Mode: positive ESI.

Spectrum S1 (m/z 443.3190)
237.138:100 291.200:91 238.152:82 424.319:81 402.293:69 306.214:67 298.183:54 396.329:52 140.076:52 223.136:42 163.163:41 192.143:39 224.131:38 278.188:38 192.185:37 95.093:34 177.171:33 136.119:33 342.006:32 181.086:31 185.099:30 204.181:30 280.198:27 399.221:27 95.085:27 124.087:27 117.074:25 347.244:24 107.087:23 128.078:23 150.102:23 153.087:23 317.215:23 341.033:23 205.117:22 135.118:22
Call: By mass alone: 135.118 C10H15+, 95.085 C7H11+. Retention 7.6 min.

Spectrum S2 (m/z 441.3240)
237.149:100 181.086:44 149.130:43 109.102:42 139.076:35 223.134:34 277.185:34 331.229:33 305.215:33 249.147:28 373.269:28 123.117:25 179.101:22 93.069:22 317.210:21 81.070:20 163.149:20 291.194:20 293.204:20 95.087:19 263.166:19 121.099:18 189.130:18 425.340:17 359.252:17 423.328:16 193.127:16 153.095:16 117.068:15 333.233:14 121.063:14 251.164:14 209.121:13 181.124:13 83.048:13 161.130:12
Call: By mass alone: 163.149 C12H19+, 123.117 C9H15+, 109.102 C8H13+, 81.070 C6H9+. Retention 7.6 min.

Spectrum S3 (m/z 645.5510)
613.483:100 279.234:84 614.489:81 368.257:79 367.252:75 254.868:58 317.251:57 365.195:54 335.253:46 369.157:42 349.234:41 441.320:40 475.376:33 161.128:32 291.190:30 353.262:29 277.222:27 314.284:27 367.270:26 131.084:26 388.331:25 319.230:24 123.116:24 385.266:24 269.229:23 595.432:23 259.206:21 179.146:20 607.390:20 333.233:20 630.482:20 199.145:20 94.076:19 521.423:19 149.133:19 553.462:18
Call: By mass alone: 149.133 C11H17+. Retention 7.6 min.

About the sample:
Organism: Lecanicillium psalliotae
Mass spectrometer: Xevo TQ MS
Study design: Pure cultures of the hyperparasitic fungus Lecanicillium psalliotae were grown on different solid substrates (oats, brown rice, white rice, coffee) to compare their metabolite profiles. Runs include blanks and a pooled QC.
Strain: H35
Medium: oats
Title: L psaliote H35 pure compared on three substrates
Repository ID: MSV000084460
